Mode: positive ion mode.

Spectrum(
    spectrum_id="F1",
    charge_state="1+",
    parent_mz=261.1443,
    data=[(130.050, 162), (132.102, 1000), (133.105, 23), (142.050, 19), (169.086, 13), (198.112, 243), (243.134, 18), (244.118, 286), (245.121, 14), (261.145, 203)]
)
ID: Tentatively gamma-Glutamylleucine, CC(C)CC(NC(=O)CCC(N)C(=O)O)C(=O)O or a related isomer (C11H20N2O5, [M+H]+). Elutes at 68 s.
Peak assignments: m/z 261.145 C11H21N2O5+ precursor | m/z 244.118 C11H18NO5+ loss of NH3 | m/z 198.112 C10H16NO3+ loss of CH5NO2 | m/z 132.102 C6H14NO2+ loss of C5H7NO3 | m/z 130.050 C5H8NO3+ loss of C6H13NO2
Possible structures for C11H20N2O5 [M+H]+ (probability): 0.67 gamma-Glutamylleucine, CC(C)CC(NC(=O)CCC(N)C(=O)O)C(=O)O | 0.09 gamma-Glu-Ile, CCC(C)C(NC(=O)CCC(N)C(=O)O)C(=O)O | 0.24 not listed

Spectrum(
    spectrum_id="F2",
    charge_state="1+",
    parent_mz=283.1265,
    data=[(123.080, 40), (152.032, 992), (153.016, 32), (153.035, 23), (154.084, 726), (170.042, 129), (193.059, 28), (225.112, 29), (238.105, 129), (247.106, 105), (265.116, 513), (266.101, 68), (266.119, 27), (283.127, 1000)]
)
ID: Tentatively gamma-Glutamylleucine, CC(C)CC(NC(=O)CCC(N)C(=O)O)C(=O)O or a related isomer (C11H20N2O5, [M+Na]+). Elutes at 68 s.
Peak assignments: m/z 283.127 C11H20N2NaO5+ precursor | m/z 266.101 C11H17NNaO5+ loss of NH3 | m/z 265.116 C11H18N2NaO4+ loss of H2O | m/z 238.105 C10H17NNaO4+ loss of CH3NO | m/z 170.042 C5H9NNaO4+ loss of C6H11NO | m/z 154.084 C6H13NNaO2+ loss of C5H7NO3 | m/z 152.032 C5H7NNaO3+ loss of C6H13NO2
Possible structures for C11H20N2O5 [M+Na]+ (probability): 0.15 gamma-Glutamylleucine, CC(C)CC(NC(=O)CCC(N)C(=O)O)C(=O)O | 0.05 gamma-Glu-Ile, CCC(C)C(NC(=O)CCC(N)C(=O)O)C(=O)O | 0.80 not listed

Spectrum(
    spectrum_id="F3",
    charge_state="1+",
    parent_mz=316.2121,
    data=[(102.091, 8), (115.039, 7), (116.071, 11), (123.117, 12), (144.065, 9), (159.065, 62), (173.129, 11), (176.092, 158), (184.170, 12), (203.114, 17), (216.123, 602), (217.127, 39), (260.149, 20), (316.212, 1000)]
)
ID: [M+H]+ of C16H29NO5; best candidate, uncertain: COC(=O)CCC(=O)OCCN1C(C)(C)CC(O)CC1(C)C. Elutes at 85 s.
Peak assignments: m/z 316.212 C16H30NO5+ precursor | m/z 216.123 C10H18NO4+ loss of C6H12O | m/z 176.092 C7H14NO4+ loss of C9H16O | m/z 159.065 C7H11O4+ loss of C9H19NO
Possible structures for C16H29NO5 [M+H]+ (probability): 0.64 COC(=O)CCC(=O)OCCN1C(C)(C)CC(O)CC1(C)C | 0.06 C=C(CC(=O)OC)OOCCN1C(C)(C)CC(O)CC1(C)C | 0.03 COC(=O)CCC(=O)OCCN1C(C)(C)CCC(O)C1(C)C | 0.27 not listed

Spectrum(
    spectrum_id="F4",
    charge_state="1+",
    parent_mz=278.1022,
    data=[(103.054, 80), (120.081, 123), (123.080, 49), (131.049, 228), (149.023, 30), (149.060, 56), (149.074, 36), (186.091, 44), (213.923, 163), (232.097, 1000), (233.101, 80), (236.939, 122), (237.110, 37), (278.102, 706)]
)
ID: Ion C14H16NO5+, likely [M+H]+ of C14H15NO5; structure open. Elutes at 94 s.
Peak assignments: m/z 278.102 C14H16NO5+ precursor | m/z 232.097 C13H14NO3+ loss of CH2O2 | m/z 186.091 C12H12NO+ loss of C2H4O4 | m/z 149.060 C9H9O2+ loss of C5H7NO3 | m/z 131.049 C9H7O+ loss of C5H9NO4 | m/z 120.081 C8H10N+ loss of C6H6O5 | m/z 103.054 C8H7+ loss of C6H9NO5
Possible structures (probability): 0.13 O=C(O)C1CCC(=O)N1C(Cc1ccccc1)C(=O)O as [M+H]+ (in silico) | 0.12 2-[[(1R)-1-carboxy-2-phenylethyl]amino]pentanedioic acid, O=C(O)CCC(NC(Cc1ccccc1)C(=O)O)C(=O)O as [M+H-H2O]+ | 0.07 O=C(O)C1CC(=O)N(C(Cc2ccccc2)C(=O)O)C1 as [M+H]+ | 0.04 CC(=CC(=O)O)C(=O)NC(Cc1ccccc1)C(=O)O as [M+H]+ | 0.64 not listed

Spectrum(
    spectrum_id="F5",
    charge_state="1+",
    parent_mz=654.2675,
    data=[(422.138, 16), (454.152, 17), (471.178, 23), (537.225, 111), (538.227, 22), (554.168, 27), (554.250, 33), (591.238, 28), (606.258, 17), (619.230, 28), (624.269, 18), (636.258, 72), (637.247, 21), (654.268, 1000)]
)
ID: Precursor loses H2O to 636.258, H2O + NH3 to 619.230. Elutes at 119 s.

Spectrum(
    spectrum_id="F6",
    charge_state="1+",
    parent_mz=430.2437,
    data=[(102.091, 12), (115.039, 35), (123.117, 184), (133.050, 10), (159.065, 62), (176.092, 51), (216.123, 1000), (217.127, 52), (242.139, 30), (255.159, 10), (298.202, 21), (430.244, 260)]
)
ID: [M+H]+ of C21H35NO8, probably COC(=O)CCC(=O)OCCN1C(C)(C)CC(OC(=O)CCC(=O)OC)CC1(C)C. Elutes at 180 s.
Peak assignments: m/z 430.244 C21H36NO8+ precursor | m/z 216.123 C10H18NO4+ | m/z 176.092 C7H14NO4+ | m/z 159.065 C7H11O4+ | m/z 123.117 C9H15+
Possible structures for C21H35NO8 [M+H]+ (probability): 0.77 COC(=O)CCC(=O)OCCN1C(C)(C)CC(OC(=O)CCC(=O)OC)CC1(C)C | 0.23 not listed

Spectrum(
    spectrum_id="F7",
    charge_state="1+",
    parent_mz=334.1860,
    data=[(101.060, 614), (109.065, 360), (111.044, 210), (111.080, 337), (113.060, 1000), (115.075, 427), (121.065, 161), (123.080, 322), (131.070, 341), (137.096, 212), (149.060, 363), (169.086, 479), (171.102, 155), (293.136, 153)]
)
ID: Ion C15H28NO7+, likely [M+NH4]+ of C15H24O7; structure open. Elutes at 262 s.
Peak assignments: m/z 171.102 C9H15O3+ loss of C6H13NO4 | m/z 169.086 C9H13O3+ loss of C6H15NO4 | m/z 149.060 C9H9O2+ loss of C6H19NO5 | m/z 137.096 C9H13O+ loss of C6H15NO6 | m/z 131.070 C6H11O3+ | m/z 121.065 C8H9O+ | m/z 115.075 C6H11O2+ | m/z 113.060 C6H9O2+ | m/z 111.080 C7H11O+ | m/z 111.044 C6H7O2+ | m/z 109.065 C7H9O+ | m/z 101.060 C5H9O2+

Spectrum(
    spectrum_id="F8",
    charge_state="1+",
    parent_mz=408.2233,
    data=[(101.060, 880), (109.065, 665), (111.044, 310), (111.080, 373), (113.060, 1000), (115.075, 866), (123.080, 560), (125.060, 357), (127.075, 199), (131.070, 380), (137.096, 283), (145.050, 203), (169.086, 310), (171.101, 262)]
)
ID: Ion C18H34NO9+, likely [M+NH4]+ of C18H30O9; structure open. Elutes at 287 s.
Peak assignments: m/z 171.101 C9H15O3+ | m/z 169.086 C9H13O3+ | m/z 145.050 C6H9O4+ | m/z 137.096 C9H13O+ | m/z 131.070 C6H11O3+ | m/z 127.075 C7H11O2+ | m/z 125.060 C7H9O2+ | m/z 115.075 C6H11O2+ | m/z 113.060 C6H9O2+ | m/z 111.080 C7H11O+ | m/z 111.044 C6H7O2+ | m/z 109.065 C7H9O+ | m/z 101.060 C5H9O2+

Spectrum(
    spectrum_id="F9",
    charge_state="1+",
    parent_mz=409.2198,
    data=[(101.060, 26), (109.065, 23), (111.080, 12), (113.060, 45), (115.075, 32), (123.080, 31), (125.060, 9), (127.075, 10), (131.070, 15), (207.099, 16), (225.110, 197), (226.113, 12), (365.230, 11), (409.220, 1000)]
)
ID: [M+Na]+ of C20H34O7, probably CC(O)CC1CCC(C(C)C(=O)OC(C)CC2CCC(C(C)C(=O)O)O2)O1. Elutes at 312 s.
Peak assignments: m/z 409.220 C20H34NaO7+ precursor | m/z 365.230 C19H34NaO5+ loss of CO2 | m/z 225.110 C10H18NaO4+ loss of C10H16O3 | m/z 207.099 C10H16NaO3+ | m/z 131.070 C6H11O3+ | m/z 127.075 C7H11O2+ | m/z 125.060 C7H9O2+ | m/z 115.075 C6H11O2+ | m/z 113.060 C6H9O2+ | m/z 111.080 C7H11O+ | m/z 109.065 C7H9O+ | m/z 101.060 C5H9O2+
Possible structures for C20H34O7 [M+Na]+ (probability): 0.79 CC(O)CC1CCC(C(C)C(=O)OC(C)CC2CCC(C(C)C(=O)O)O2)O1 | 0.06 CC1OCC2OC(OC3OC4COC(C)OC4C(C)C3C)C(C)C(C)C2O1 | 0.04 CC(=O)OC1C(C)C(C)OC(C)C1OC1OC2COC(C)OC2C(C)C1C | 0.11 not listed

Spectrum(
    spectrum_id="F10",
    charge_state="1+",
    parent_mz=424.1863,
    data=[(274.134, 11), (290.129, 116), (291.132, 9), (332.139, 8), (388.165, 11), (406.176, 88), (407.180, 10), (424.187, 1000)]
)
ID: Tentative composition C23H26N3O5+. Elutes at 328 s.
Peak assignments: m/z 424.187 C23H26N3O5+ precursor | m/z 406.176 C23H24N3O4+ loss of H2O | m/z 388.165 C23H22N3O3+ loss of 2 H2O | m/z 332.139 C20H18N3O2+ loss of C3H8O3 | m/z 290.129 C18H16N3O+ loss of C5H10O4 | m/z 274.134 C18H16N3+ loss of C5H10O5

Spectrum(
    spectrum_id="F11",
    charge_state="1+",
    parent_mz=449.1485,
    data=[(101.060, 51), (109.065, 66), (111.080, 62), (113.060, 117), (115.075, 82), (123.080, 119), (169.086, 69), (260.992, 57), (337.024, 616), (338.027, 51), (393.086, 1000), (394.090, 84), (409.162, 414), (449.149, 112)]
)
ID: Precursor loses C4H8 to 393.086. Low-mass fragments fit 115.075 C6H11O2+, 113.060 C6H9O2+, 109.065 C7H9O+. Elutes at 348 s.

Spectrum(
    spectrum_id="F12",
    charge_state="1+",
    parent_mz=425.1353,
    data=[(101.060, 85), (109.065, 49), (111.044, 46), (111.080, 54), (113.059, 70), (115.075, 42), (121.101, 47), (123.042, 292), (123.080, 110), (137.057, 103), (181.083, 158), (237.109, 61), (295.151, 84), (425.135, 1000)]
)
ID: Tentative composition C22H26KO6+. This ion alone may not settle the call. Elutes at 351 s.

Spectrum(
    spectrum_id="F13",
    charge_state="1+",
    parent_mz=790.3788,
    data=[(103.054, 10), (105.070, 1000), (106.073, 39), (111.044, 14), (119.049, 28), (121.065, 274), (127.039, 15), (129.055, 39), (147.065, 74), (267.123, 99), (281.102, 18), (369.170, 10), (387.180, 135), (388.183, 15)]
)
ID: Tentative composition C44H56NO12+. This ion alone may not settle the call. Elutes at 352 s.
Peak assignments: m/z 387.180 C22H27O6+ | m/z 267.123 C14H19O5+ | m/z 147.065 C6H11O4+ | m/z 121.065 C8H9O+ | m/z 105.070 C8H9+

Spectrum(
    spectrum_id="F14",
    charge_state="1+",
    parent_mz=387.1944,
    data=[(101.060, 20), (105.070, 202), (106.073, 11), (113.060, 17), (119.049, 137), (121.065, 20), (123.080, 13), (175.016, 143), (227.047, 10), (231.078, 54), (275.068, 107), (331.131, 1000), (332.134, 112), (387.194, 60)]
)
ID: Precursor loses C4H8 to 331.131. Low-mass fragments fit 105.070 C8H9+. Elutes at 384 s.

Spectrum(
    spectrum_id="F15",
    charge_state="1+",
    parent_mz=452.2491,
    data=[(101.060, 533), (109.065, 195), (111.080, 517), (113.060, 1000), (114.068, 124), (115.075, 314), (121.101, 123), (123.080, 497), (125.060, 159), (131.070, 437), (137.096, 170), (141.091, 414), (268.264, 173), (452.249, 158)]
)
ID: Tentative composition C20H38NO10+. Elutes at 391 s.
Peak assignments: m/z 452.249 C20H38NO10+ precursor | m/z 268.264 C17H34NO+ loss of C3H4O9 | m/z 141.091 C8H13O2+ | m/z 137.096 C9H13O+ | m/z 131.070 C6H11O3+ | m/z 125.060 C7H9O2+ | m/z 121.101 C9H13+ | m/z 115.075 C6H11O2+ | m/z 113.060 C6H9O2+ | m/z 111.080 C7H11O+ | m/z 109.065 C7H9O+ | m/z 101.060 C5H9O2+

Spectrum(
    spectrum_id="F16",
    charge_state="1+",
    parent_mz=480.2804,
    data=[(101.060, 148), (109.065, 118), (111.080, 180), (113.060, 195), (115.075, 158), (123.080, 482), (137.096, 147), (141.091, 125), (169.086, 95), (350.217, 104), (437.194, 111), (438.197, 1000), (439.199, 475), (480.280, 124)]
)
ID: Low-mass fragments fit 109.065 C7H9O+. Elutes at 393 s.

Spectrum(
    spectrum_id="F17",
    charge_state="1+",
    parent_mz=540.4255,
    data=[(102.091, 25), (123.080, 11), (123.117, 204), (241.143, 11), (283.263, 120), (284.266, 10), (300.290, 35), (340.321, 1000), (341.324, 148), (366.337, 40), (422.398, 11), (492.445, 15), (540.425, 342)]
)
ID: Ion C31H58NO6+, likely [M+H]+ of C31H57NO6; structure open. Class: Fatty Acyls. Elutes at 455 s.
Peak assignments: m/z 540.425 C31H58NO6+ precursor | m/z 340.321 C21H42NO2+ | m/z 283.263 C18H35O2+ | m/z 123.117 C9H15+
Possible structures for C31H57NO6 [M+H]+ (probability): 0.23 CCCCCCCCCCCCCCCC(=O)OCCN1C(C)(C)CC(OC(=O)CCC(=O)O)CC1(C)C (in silico) | 0.77 not listed

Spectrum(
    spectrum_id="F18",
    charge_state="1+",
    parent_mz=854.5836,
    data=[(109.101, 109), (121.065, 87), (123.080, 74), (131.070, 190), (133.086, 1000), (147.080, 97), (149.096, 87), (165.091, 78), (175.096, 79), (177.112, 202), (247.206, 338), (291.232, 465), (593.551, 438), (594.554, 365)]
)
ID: [M+NH4]+ of C43H80O15, probably CCCCCCCCCc1ccc(OCCOCCOCCOCCOCCOCCOCCOCCOCCOCCOCCOCCOCCOCCO)cc1. Elutes at 456 s.
Peak assignments: m/z 593.551 C38H73O4+ | m/z 291.232 C19H31O2+ | m/z 247.206 C17H27O+ | m/z 177.112 C8H17O4+ | m/z 175.096 C8H15O4+ | m/z 165.091 C10H13O2+ | m/z 149.096 C10H13O+ | m/z 147.080 C10H11O+ | m/z 133.086 C6H13O3+ | m/z 131.070 C6H11O3+ | m/z 121.065 C8H9O+ | m/z 109.101 C8H13+
Possible structures for C43H80O15 [M+NH4]+ (probability): 0.71 CCCCCCCCCc1ccc(OCCOCCOCCOCCOCCOCCOCCOCCOCCOCCOCCOCCOCCOCCO)cc1 | 0.29 not listed

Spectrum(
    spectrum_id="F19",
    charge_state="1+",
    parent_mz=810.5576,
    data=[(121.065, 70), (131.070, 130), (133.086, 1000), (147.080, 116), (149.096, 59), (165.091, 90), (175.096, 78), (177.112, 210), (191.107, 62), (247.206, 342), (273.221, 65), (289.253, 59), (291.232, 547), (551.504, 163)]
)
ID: Tentatively CCCCCCCCCc1ccc(OCCOCCOCCOCCOCCOCCOCCOCCOCCOCCOCCOCCOCCO)cc1 or a related isomer (C41H76O14, [M+NH4]+). Elutes at 457 s.
Peak assignments: m/z 551.504 C35H67O4+ | m/z 291.232 C19H31O2+ | m/z 289.253 C20H33O+ | m/z 273.221 C19H29O+ | m/z 247.206 C17H27O+ | m/z 191.107 C12H15O2+ | m/z 177.112 C8H17O4+ | m/z 175.096 C8H15O4+ | m/z 165.091 C10H13O2+ | m/z 149.096 C10H13O+ | m/z 147.080 C10H11O+ | m/z 133.086 C6H13O3+ | m/z 131.070 C6H11O3+ | m/z 121.065 C8H9O+
Possible structures for C41H76O14 [M+NH4]+ (probability): 0.38 CCCCCCCCCc1ccc(OCCOCCOCCOCCOCCOCCOCCOCCOCCOCCOCCOCCOCCO)cc1 | 0.06 CCC(C)CCC(CC)c1ccc(OCCOCCOCCOCCOCCOCCOCCOCCOCCOCCOCCOCCOCCO)cc1 | 0.05 CCCCCCC(C)(C)c1ccc(OCCOCCOCCOCCOCCOCCOCCOCCOCCOCCOCCOCCOCCO)cc1 | 0.04 CCCCCC(C)(CC)c1ccc(OCCOCCOCCOCCOCCOCCOCCOCCOCCOCCOCCOCCOCCO)cc1 | 0.47 not listed

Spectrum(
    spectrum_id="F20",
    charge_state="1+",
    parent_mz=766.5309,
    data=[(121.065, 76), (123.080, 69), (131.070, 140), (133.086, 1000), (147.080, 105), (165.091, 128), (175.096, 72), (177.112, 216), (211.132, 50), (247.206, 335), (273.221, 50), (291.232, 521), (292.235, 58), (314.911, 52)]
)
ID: Tentatively CCCCCCCCCc1ccc(OCCOCCOCCOCCOCCOCCOCCOCCOCCOCCOCCOCCO)cc1 or a related isomer (C39H72O13, [M+NH4]+). Elutes at 457 s.
Peak assignments: m/z 291.232 C19H31O2+ | m/z 273.221 C19H29O+ | m/z 247.206 C17H27O+ | m/z 211.132 C12H19O3+ | m/z 177.112 C8H17O4+ | m/z 175.096 C8H15O4+ | m/z 165.091 C10H13O2+ | m/z 147.080 C10H11O+ | m/z 133.086 C6H13O3+ | m/z 131.070 C6H11O3+ | m/z 121.065 C8H9O+
Possible structures for C39H72O13 [M+NH4]+ (probability): 0.36 CCCCCCCCCc1ccc(OCCOCCOCCOCCOCCOCCOCCOCCOCCOCCOCCOCCO)cc1 | 0.04 CCC(C)CCC(CC)c1ccc(OCCOCCOCCOCCOCCOCCOCCOCCOCCOCCOCCOCCO)cc1 | 0.03 CCCCCCC(C)(C)c1ccc(OCCOCCOCCOCCOCCOCCOCCOCCOCCOCCOCCOCCO)cc1 | 0.57 not listed

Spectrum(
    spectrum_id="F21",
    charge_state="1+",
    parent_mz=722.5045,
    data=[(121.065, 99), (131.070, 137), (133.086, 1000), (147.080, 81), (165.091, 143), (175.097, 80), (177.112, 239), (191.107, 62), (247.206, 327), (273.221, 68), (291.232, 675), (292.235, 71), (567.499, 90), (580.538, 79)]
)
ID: Tentatively CCCCCCCCCc1ccc(OCCOCCOCCOCCOCCOCCOCCOCCOCCOCCOCCO)cc1 or a related isomer (C37H68O12, [M+NH4]+). Class: Phenol ethers. Elutes at 458 s.
Peak assignments: m/z 567.499 C35H67O5+ loss of C2H5NO7 | m/z 291.232 C19H31O2+ | m/z 273.221 C19H29O+ | m/z 247.206 C17H27O+ | m/z 191.107 C12H15O2+ | m/z 177.112 C8H17O4+ | m/z 175.097 C8H15O4+ | m/z 165.091 C10H13O2+ | m/z 147.080 C10H11O+ | m/z 133.086 C6H13O3+ | m/z 131.070 C6H11O3+ | m/z 121.065 C8H9O+
Possible structures for C37H68O12 [M+NH4]+ (probability): 0.39 CCCCCCCCCc1ccc(OCCOCCOCCOCCOCCOCCOCCOCCOCCOCCOCCO)cc1 | 0.05 CCCCCCC(C)(C)c1ccc(OCCOCCOCCOCCOCCOCCOCCOCCOCCOCCOCCO)cc1 | 0.05 CCC(C)CCC(CC)c1ccc(OCCOCCOCCOCCOCCOCCOCCOCCOCCOCCOCCO)cc1 | 0.04 CCCCCC(C)(CC)c1ccc(OCCOCCOCCOCCOCCOCCOCCOCCOCCOCCOCCO)cc1 | 0.47 not listed

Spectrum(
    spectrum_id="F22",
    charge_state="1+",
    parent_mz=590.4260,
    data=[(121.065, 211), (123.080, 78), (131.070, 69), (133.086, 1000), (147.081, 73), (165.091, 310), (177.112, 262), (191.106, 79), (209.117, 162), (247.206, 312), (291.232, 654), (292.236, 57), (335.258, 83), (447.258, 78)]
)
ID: Tentatively CCCCCCCCCc1ccc(OCCOCCOCCOCCOCCOCCOCCOCCO)cc1 or a related isomer (C31H56O9, [M+NH4]+). Elutes at 459 s.
Peak assignments: m/z 447.258 C22H39O9+ loss of C9H21N | m/z 291.232 C19H31O2+ | m/z 247.206 C17H27O+ | m/z 209.117 C12H17O3+ | m/z 191.106 C12H15O2+ | m/z 165.091 C10H13O2+ | m/z 147.081 C10H11O+ | m/z 131.070 C6H11O3+ | m/z 121.065 C8H9O+
Possible structures for C31H56O9 [M+NH4]+ (probability): 0.32 CCCCCCCCCc1ccc(OCCOCCOCCOCCOCCOCCOCCOCCO)cc1 | 0.06 CCCCCCC(C)(C)c1ccc(OCCOCCOCCOCCOCCOCCOCCOCCO)cc1 | 0.04 CCC(C)CCC(CC)c1ccc(OCCOCCOCCOCCOCCOCCOCCOCCO)cc1 | 0.04 CCCCC(CCCC)c1ccc(OCCOCCOCCOCCOCCOCCOCCOCCO)cc1 | 0.03 CCCCCC(C)(CC)c1ccc(OCCOCCOCCOCCOCCOCCOCCOCCO)cc1 | 0.51 not listed

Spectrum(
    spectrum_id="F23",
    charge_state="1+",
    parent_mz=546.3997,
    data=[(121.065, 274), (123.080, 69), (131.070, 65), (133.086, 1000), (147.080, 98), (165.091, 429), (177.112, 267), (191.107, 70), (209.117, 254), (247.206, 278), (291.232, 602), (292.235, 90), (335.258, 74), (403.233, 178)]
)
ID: Tentatively CCCCCCCCCc1ccc(OCCOCCOCCOCCOCCOCCOCCO)cc1 or a related isomer (C29H52O8, [M+NH4]+). Elutes at 460 s.
Peak assignments: m/z 403.233 C20H35O8+ loss of C9H21N | m/z 291.232 C19H31O2+ | m/z 247.206 C17H27O+ | m/z 209.117 C12H17O3+ | m/z 191.107 C12H15O2+ | m/z 165.091 C10H13O2+ | m/z 147.080 C10H11O+ | m/z 131.070 C6H11O3+ | m/z 121.065 C8H9O+
Possible structures for C29H52O8 [M+NH4]+ (probability): 0.21 CCCCCCCCCc1ccc(OCCOCCOCCOCCOCCOCCOCCO)cc1 | 0.17 CCCCCCC(C)(C)c1ccc(OCCOCCOCCOCCOCCOCCOCCO)cc1 | 0.62 not listed

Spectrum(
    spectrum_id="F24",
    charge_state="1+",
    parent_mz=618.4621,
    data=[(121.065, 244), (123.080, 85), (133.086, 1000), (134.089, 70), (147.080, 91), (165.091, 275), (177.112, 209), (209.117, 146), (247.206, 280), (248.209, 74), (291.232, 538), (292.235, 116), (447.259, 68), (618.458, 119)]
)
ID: Low-mass fragments fit 121.065 C8H9O+. Elutes at 462 s.

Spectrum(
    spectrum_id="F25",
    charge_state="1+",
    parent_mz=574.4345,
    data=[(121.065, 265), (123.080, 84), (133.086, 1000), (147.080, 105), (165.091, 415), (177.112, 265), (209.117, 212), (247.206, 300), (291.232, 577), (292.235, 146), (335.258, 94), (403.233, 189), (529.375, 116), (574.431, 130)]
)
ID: Tentative composition C31H60NO8+. The call may need more than this one scan. Elutes at 463 s.
Peak assignments: m/z 574.431 C31H60NO8+ precursor | m/z 529.375 C29H53O8+ loss of C2H7N | m/z 403.233 C20H35O8+ loss of C11H25N | m/z 291.232 C19H31O2+ | m/z 247.206 C17H27O+ | m/z 209.117 C12H17O3+ | m/z 165.091 C10H13O2+ | m/z 147.080 C10H11O+ | m/z 121.065 C8H9O+

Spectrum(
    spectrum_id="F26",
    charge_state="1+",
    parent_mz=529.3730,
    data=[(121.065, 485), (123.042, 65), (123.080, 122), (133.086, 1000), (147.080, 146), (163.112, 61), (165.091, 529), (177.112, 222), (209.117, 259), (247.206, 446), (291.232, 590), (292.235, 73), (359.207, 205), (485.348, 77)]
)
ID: Tentatively CCCCCCCCCc1ccc(OCCOCCOCCOCCOCCOCCOCCO)cc1 or a related isomer (C29H52O8, [M+H]+). Elutes at 463 s.
Peak assignments: m/z 485.348 C27H49O7+ loss of C2H4O | m/z 359.207 C18H31O7+ loss of C11H22O | m/z 291.232 C19H31O2+ | m/z 247.206 C17H27O+ | m/z 209.117 C12H17O3+ | m/z 165.091 C10H13O2+ | m/z 163.112 C11H15O+ | m/z 147.080 C10H11O+ | m/z 121.065 C8H9O+
Possible structures for C29H52O8 [M+H]+ (probability): 0.38 CCCCCCCCCc1ccc(OCCOCCOCCOCCOCCOCCOCCO)cc1 | 0.07 CCCCCCC(C)(C)c1ccc(OCCOCCOCCOCCOCCOCCOCCO)cc1 | 0.05 CCCCCCCCCc1ccccc1OCCOCCOCCOCCOCCOCCOCCO | 0.50 not listed

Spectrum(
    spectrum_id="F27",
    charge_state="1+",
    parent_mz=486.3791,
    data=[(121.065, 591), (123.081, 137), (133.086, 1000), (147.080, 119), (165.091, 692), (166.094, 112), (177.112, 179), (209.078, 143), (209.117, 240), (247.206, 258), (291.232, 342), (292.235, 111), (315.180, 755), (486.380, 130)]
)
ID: Tentative composition C27H52NO6+. Elutes at 463 s.
Peak assignments: m/z 486.380 C27H52NO6+ precursor | m/z 315.180 C16H27O6+ loss of C11H25N | m/z 247.206 C17H27O+ | m/z 209.117 C12H17O3+ | m/z 165.091 C10H13O2+ | m/z 147.080 C10H11O+ | m/z 121.065 C8H9O+

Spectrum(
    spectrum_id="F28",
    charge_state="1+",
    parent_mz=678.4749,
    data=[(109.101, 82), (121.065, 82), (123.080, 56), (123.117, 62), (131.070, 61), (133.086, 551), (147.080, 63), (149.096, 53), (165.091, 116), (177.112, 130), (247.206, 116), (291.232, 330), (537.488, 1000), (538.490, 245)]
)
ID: Tentatively CCCCCCCCCc1ccc(OCCOCCOCCOCCOCCOCCOCCOCCOCCOCCO)cc1 or a related isomer (C35H64O11, [M+NH4]+). Elutes at 464 s.
Peak assignments: m/z 537.488 C34H65O4+ loss of CH3NO7 | m/z 291.232 C19H31O2+ | m/z 247.206 C17H27O+ | m/z 177.112 C8H17O4+ | m/z 165.091 C10H13O2+ | m/z 149.096 C10H13O+ | m/z 147.080 C10H11O+ | m/z 133.086 C6H13O3+ | m/z 131.070 C6H11O3+ | m/z 123.117 C9H15+ | m/z 121.065 C8H9O+ | m/z 109.101 C8H13+
Possible structures for C35H64O11 [M+NH4]+ (probability): 0.20 CCCCCCCCCc1ccc(OCCOCCOCCOCCOCCOCCOCCOCCOCCOCCO)cc1 | 0.03 CCCCCC(C)(CC)c1ccc(OCCOCCOCCOCCOCCOCCOCCOCCOCCOCCO)cc1 | 0.77 not listed

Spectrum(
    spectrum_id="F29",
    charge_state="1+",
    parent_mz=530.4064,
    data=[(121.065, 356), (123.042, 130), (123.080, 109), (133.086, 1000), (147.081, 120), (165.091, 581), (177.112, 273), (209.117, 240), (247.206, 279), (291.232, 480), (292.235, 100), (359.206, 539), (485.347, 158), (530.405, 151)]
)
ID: Precursor loses C2H7N to 485.347. Low-mass fragments fit 121.065 C8H9O+. Ranked ion formulas (unconfirmed): C29H56NO7+, score 0.38. Elutes at 464 s.

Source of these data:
Organism: Streptomyces sp.
Acquired on: Q Exactive
Preparation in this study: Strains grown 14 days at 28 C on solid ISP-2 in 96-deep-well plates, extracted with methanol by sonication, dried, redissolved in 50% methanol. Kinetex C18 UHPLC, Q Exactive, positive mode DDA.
Extract: methanol
Medium: ISP-2 agar
Time: 14 days
Material: culture extract
Method: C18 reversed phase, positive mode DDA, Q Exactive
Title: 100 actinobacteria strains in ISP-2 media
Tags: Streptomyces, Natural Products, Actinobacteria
